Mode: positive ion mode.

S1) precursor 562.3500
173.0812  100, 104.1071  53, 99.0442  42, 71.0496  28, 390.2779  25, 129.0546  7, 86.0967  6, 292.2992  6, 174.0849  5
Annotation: Formula candidates: C30H48N3O7+ (83% of fragment height). Fragments with one fitting formula: 173.0812 C8H13O4+, 129.0546 C6H9O3+, 104.1071 C5H14NO+, 99.0442 C5H7O2+, 71.0496 C4H7O+. Commonly read as 104.1071 (choline), though other structures fit. Eluted at 6.9 min.

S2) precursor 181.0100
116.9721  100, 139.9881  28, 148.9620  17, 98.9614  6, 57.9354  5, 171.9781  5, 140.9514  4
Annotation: Reads as inorganic or metal-containing ion. Eluted at 6.6 min.

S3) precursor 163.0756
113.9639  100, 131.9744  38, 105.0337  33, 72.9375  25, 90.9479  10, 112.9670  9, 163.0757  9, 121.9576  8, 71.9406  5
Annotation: Composition C10H11O2+; not identified further. Much of the strong signal is not assigned to this ion. Eluted at 6.6 min.

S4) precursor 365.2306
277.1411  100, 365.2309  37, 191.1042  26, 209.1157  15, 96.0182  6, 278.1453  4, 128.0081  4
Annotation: Tentatively the lipid FA 18:2;O3 methyl ester (C19H34O5, [M+Na]+). This scan alone may not settle the call. Eluted at 6.6 min.

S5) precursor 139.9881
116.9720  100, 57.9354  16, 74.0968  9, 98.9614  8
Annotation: Reads as inorganic or metal-containing ion. This scan alone may not settle the call. Eluted at 6.6 min.

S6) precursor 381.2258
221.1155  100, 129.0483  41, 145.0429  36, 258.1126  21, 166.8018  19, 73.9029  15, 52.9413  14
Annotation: Tentative composition C19H34NaO6+. This ion alone may not settle the call. Eluted at 6.8 min.

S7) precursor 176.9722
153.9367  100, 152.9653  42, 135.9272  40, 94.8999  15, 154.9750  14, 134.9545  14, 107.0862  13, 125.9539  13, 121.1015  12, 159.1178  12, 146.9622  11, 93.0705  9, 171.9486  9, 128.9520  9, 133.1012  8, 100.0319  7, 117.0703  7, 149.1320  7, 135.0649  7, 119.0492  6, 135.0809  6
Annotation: Reads as inorganic or metal-containing ion. Eluted at 6.6 min.

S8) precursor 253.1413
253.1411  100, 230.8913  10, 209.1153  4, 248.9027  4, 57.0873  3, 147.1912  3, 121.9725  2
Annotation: Tentative composition C12H22NaO4+. This scan alone may not settle the call. Eluted at 6.7 min.

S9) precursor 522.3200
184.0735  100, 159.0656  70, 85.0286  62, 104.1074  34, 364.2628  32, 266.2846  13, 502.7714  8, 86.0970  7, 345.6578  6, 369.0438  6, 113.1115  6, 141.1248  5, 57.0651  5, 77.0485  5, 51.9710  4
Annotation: Tentatively the lipid PE O-20:2;O (C25H48NO8P, [M+H]+). Eluted at 6.6 min.

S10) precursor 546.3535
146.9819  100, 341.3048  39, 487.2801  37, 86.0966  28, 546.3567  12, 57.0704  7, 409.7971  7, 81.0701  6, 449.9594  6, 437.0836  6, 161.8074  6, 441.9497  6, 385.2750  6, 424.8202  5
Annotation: Likely formula C26H54NO7P ([M+Na]+, ion C26H54NNaO7P+). Class: Glycerophospholipids. Eluted at 6.8 min.

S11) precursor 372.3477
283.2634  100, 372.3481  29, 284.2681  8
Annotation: Likely 2-hexadecanoyloxyethyl-(2-hydroxyethyl)-dimethylazanium, CCCCCCCCCCCCCCCC(=O)OCC[N+](C)(C)CCO or a close isomer (C22H46NO3, [M]+). Eluted at 6.9 min.
Possible structures for C22H46NO3 [M]+ (probability): 2-hexadecanoyloxyethyl-(2-hydroxyethyl)-dimethylazanium, CCCCCCCCCCCCCCCC(=O)OCC[N+](C)(C)CCO (82%) | not listed (18%)

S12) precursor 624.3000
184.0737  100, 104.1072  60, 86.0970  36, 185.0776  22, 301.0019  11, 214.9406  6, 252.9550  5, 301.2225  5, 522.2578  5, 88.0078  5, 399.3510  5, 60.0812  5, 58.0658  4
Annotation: Fragments with one fitting formula: 104.1072 C5H14NO+, 86.0970 C5H12N+. Commonly read as 104.1072 (choline), though other structures fit. Eluted at 6.9 min.

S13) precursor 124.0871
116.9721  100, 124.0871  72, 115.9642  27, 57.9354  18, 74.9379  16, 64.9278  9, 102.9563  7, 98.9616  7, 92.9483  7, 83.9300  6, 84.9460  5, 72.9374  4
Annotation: Reads as inorganic or metal-containing ion. Eluted at 6.8 min.

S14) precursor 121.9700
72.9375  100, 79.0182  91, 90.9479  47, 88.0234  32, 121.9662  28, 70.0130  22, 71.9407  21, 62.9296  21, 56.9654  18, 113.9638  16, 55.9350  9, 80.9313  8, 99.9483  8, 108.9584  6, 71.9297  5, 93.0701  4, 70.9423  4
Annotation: Reads as inorganic or metal-containing ion. Eluted at 6.6 min.

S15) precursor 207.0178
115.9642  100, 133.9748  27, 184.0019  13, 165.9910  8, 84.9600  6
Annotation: Reads as inorganic or metal-containing ion. Eluted at 6.6 min.

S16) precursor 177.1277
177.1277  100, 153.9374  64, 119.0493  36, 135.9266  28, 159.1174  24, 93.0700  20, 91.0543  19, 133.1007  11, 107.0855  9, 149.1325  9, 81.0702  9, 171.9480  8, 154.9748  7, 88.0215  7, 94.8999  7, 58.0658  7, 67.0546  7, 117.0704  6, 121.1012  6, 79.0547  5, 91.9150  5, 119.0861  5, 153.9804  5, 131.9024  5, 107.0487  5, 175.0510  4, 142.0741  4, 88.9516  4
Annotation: Composition C12H17O+; not identified further. Eluted at 6.6 min.

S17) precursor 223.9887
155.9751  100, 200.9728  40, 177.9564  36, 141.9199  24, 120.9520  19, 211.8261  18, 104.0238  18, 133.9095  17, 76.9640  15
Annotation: Reads as inorganic or metal-containing ion. Eluted at 6.8 min.

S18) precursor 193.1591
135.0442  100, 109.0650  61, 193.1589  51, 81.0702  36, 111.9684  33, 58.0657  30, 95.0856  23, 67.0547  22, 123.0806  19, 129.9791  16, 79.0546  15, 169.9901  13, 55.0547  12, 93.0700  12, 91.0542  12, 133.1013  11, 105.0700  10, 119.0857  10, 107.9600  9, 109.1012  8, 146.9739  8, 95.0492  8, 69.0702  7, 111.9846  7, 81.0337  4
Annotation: Composition C13H21O+; not identified further. Eluted at 6.8 min.

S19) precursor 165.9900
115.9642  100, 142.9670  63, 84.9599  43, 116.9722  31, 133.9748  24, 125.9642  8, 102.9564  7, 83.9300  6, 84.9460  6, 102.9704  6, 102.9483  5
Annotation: Reads as inorganic or metal-containing ion. Eluted at 6.8 min.

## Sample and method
Organism: Mus musculus
Instrument: Q Exactive
Sex: female
Material: bladder
Extract: methanol-water (1:1)
Method: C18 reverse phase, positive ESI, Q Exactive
Data set: ABX 3D Mouse Plates 17-21
Repository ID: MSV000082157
